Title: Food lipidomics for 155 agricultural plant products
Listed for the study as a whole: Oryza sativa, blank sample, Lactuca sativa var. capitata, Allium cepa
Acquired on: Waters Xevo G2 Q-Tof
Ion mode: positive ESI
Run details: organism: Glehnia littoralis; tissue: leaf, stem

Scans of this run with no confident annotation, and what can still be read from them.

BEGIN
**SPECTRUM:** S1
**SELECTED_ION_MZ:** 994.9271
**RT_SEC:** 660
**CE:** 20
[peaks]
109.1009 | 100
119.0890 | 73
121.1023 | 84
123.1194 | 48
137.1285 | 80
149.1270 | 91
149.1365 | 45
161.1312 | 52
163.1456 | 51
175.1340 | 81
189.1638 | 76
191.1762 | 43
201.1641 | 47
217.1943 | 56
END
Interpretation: Tentative composition C69H120NO2+. This scan alone may not settle the call.

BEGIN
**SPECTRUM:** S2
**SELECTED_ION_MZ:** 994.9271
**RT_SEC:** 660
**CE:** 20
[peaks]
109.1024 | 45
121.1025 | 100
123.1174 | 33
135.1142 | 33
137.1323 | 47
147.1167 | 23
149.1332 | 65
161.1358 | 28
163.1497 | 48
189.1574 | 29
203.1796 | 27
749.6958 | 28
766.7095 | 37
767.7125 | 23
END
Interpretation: Tentative composition C69H120NO2+. This scan alone may not settle the call.

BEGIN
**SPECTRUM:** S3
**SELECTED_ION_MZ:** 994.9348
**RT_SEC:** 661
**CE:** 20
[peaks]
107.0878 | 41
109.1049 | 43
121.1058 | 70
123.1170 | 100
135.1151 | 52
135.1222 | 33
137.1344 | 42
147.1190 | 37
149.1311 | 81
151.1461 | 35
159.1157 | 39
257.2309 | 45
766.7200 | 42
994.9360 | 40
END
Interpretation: Tentative composition C69H120NO2+. This scan alone may not settle the call. Much of the strong signal is not assigned to this ion.

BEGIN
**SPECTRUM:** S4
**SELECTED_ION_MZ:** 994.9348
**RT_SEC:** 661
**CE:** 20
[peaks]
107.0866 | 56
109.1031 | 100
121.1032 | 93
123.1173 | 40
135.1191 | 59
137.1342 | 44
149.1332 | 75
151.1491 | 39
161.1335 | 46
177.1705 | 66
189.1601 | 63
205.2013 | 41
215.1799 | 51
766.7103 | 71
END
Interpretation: Tentative composition C69H120NO2+. This scan alone may not settle the call. Much of the strong signal is not assigned to this ion.

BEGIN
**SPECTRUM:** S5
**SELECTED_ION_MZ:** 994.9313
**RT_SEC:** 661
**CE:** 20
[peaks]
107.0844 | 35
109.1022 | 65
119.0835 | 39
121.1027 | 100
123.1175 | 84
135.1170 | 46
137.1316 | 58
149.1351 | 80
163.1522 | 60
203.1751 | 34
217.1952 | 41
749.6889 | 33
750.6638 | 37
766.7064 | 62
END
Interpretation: Tentative composition C69H120NO2+. This scan alone may not settle the call. Much of the strong signal is not assigned to this ion.

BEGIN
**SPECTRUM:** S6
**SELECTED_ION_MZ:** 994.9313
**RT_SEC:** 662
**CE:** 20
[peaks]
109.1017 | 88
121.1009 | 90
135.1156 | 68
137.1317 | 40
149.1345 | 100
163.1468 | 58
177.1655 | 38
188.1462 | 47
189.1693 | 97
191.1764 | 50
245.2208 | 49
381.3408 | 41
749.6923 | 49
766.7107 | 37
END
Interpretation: Tentative composition C69H120NO2+. This scan alone may not settle the call. Much of the strong signal is not assigned to this ion.

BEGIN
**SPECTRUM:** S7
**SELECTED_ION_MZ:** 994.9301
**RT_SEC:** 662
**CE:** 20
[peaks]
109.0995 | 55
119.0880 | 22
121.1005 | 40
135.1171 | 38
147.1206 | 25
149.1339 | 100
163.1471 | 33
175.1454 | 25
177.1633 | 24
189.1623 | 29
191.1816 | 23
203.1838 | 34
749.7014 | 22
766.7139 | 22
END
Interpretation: Tentative composition C69H120NO2+. This scan alone may not settle the call.

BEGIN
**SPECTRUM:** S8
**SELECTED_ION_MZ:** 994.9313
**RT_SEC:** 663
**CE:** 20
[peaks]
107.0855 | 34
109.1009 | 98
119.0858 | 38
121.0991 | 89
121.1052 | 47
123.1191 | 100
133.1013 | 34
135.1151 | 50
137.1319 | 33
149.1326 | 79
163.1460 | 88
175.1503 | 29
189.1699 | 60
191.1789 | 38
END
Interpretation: Tentative composition C69H120NO2+. This scan alone may not settle the call. Much of the strong signal is not assigned to this ion.

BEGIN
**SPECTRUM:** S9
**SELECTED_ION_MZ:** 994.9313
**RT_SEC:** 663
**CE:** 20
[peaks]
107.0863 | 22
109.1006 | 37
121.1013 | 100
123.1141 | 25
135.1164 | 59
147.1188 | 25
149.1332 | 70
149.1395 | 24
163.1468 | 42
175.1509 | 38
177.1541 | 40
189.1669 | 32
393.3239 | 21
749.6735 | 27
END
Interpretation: Tentative composition C69H120NO2+. This scan alone may not settle the call.

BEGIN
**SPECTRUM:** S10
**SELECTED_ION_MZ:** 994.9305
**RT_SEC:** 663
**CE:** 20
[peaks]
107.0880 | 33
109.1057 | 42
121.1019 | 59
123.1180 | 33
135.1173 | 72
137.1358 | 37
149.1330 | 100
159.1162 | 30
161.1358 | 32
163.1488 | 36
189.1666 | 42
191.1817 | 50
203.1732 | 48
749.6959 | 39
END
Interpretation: Tentative composition C69H120NO2+. This scan alone may not settle the call.

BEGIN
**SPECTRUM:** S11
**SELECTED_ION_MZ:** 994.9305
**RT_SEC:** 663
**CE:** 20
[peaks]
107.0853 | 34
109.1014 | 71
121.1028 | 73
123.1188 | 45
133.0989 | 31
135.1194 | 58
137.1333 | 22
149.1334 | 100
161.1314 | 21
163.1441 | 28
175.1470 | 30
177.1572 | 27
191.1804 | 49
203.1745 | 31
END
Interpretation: Tentative composition C69H120NO2+. This scan alone may not settle the call.

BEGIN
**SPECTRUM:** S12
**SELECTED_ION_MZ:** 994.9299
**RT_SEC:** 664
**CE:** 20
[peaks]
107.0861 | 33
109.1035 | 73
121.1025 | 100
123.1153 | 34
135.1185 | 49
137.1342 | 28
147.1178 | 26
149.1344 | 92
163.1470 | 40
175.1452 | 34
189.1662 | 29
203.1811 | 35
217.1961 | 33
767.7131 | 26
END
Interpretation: Tentative composition C69H120NO2+. This scan alone may not settle the call.

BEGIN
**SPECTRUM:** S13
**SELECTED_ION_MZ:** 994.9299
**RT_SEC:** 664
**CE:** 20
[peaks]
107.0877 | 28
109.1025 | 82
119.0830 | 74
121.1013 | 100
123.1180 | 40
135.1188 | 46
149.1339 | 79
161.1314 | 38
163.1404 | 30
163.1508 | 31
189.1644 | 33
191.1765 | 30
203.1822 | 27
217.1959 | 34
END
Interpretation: Tentative composition C69H120NO2+. This scan alone may not settle the call.

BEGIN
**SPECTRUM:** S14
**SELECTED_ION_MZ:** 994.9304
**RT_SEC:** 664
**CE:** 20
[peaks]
107.0855 | 46 [C8H11+]
109.1008 | 76 [C8H13+]
109.1056 | 28
121.1020 | 100
123.1178 | 51 [C9H15+]
149.1350 | 88
163.1476 | 48 [C12H19+]
189.1605 | 45
189.1707 | 50
191.1759 | 31
203.1780 | 39 [C15H23+]
325.2865 | 37 [C24H37+]
749.7175 | 24 [C52H93O2+]
766.7177 | 37 [C55H92N+]
END
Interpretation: Tentative composition C69H120NO2+. (p = 0.67)

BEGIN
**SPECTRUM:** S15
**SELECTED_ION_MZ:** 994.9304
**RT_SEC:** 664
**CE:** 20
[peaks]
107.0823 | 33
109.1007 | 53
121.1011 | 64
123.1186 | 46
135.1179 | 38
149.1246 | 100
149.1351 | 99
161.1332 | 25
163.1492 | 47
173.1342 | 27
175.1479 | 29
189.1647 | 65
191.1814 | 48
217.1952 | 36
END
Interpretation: Tentative composition C69H120NO2+. This scan alone may not settle the call. Much of the strong signal is not assigned to this ion.

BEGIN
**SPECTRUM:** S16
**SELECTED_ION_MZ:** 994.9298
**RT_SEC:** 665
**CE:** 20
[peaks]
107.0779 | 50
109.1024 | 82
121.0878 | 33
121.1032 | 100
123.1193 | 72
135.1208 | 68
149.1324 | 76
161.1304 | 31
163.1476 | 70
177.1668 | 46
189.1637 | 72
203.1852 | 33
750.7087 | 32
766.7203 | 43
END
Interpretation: Tentative composition C69H120NO2+. This scan alone may not settle the call. Much of the strong signal is not assigned to this ion.

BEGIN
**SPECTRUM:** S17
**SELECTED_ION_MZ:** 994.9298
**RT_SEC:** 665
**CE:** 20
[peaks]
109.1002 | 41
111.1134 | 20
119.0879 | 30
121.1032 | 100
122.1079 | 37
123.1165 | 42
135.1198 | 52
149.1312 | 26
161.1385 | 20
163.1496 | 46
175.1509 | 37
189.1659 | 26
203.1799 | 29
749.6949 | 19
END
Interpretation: Tentative composition C69H120NO2+. This scan alone may not settle the call. Much of the strong signal is not assigned to this ion.

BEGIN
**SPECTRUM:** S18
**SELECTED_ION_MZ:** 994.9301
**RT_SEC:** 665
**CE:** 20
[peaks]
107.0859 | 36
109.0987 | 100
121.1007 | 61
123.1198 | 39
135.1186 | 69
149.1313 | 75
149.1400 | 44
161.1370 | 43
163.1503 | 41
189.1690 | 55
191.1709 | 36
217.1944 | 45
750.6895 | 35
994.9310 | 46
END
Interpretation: Tentative composition C69H120NO2+. This scan alone may not settle the call. Much of the strong signal is not assigned to this ion.

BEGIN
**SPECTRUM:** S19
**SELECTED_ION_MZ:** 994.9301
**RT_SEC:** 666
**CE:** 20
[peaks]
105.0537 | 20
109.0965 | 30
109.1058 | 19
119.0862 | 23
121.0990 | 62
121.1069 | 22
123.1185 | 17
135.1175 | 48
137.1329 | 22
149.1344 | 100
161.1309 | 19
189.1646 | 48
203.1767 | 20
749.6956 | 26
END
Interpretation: Tentative composition C69H120NO2+. This scan alone may not settle the call. Much of the strong signal is not assigned to this ion.

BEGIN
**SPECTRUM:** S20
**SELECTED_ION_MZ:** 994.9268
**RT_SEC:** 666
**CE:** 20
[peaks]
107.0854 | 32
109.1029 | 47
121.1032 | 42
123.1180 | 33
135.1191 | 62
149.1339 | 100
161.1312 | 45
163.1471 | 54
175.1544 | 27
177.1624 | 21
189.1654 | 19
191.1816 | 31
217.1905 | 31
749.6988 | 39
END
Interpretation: Tentative composition C69H120NO2+. This scan alone may not settle the call.

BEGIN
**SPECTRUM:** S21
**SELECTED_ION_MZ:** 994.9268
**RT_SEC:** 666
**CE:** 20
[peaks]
109.1014 | 77 [C8H13+]
121.1017 | 91
135.1154 | 38
137.1353 | 29
147.1195 | 24
149.1326 | 100 [C11H17+]
163.1503 | 32
191.1785 | 40 [C14H23+]
203.1844 | 34
217.1947 | 35 [C16H25+]
297.2628 | 73
749.6987 | 35 [C55H89+]
750.7108 | 26 [C51H92NO2+]
766.7161 | 28 [C55H92N+]
END
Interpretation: Tentative composition C69H120NO2+. This scan alone may not settle the call. (p = 0.73)

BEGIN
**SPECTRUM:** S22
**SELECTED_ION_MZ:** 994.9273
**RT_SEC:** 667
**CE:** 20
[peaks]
109.1003 | 99 [C8H13+]
109.1061 | 54
121.1010 | 88
123.1177 | 92 [C9H15+]
135.1180 | 91
137.1327 | 45 [C10H17+]
149.1330 | 98 [C11H17+]
163.1474 | 48 [C12H19+]
175.1494 | 68
177.1604 | 66
189.1644 | 100 [C14H21+]
191.1765 | 50
749.6947 | 48 [C55H89+]
750.7052 | 67 [C55H90+•]
END
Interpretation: Tentative composition C69H120NO2+. (p = 0.67)

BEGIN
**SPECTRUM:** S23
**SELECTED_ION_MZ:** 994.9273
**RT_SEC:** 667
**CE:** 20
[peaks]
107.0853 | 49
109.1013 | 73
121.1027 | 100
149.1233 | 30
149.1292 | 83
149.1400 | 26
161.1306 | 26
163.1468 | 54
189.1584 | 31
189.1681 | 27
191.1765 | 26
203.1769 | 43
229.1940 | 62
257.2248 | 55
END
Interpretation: Tentative composition C69H120NO2+. This scan alone may not settle the call. Much of the strong signal is not assigned to this ion.

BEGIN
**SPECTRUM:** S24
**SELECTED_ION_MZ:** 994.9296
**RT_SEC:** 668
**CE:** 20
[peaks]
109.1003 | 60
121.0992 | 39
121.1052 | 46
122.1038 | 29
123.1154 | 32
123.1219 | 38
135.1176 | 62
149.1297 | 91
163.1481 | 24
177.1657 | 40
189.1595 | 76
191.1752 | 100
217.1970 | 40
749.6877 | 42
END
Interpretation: Tentative composition C69H120NO2+. This scan alone may not settle the call. Much of the strong signal is not assigned to this ion.

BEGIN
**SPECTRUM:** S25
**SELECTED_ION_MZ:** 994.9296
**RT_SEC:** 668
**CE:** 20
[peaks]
121.1015 | 31
123.1192 | 15
135.1178 | 28 [C10H15+]
137.1344 | 38
149.1325 | 100 [C11H17+]
163.1475 | 22 [C12H19+]
175.1491 | 15 [C13H19+]
177.1640 | 18 [C13H21+]
189.1655 | 15
203.1803 | 19 [C15H23+]
217.1858 | 39
341.3034 | 19
749.7088 | 22 [C51H91NO2+•]
766.7075 | 15
END
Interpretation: Tentative composition C69H120NO2+. This scan alone may not settle the call. (p = 0.73)

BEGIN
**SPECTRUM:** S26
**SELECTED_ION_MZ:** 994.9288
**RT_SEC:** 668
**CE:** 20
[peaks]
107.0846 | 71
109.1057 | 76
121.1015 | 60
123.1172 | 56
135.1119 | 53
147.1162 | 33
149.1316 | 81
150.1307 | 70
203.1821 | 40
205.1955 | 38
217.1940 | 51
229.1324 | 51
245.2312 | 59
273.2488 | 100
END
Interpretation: Tentative composition C69H120NO2+. This scan alone may not settle the call. Much of the strong signal is not assigned to this ion.

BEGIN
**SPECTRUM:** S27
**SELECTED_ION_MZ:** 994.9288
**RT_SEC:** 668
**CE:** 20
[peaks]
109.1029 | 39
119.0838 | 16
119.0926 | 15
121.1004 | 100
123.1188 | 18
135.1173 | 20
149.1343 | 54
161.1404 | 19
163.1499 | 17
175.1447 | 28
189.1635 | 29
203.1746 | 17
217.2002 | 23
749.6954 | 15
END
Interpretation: Tentative composition C69H120NO2+. This scan alone may not settle the call.

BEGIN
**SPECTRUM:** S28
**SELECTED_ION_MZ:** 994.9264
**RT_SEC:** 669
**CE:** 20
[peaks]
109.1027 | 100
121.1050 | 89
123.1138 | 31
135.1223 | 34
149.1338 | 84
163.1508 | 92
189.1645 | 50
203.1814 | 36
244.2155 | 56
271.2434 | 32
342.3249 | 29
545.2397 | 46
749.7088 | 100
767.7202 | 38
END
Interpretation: Tentative composition C69H120NO2+. This scan alone may not settle the call. Much of the strong signal is not assigned to this ion.

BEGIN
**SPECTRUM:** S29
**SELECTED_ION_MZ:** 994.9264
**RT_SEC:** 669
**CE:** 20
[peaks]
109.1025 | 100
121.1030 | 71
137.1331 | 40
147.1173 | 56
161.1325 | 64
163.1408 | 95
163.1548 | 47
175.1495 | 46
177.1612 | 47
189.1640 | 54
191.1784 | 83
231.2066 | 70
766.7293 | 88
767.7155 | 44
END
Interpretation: Tentative composition C69H120NO2+. This scan alone may not settle the call. Much of the strong signal is not assigned to this ion.
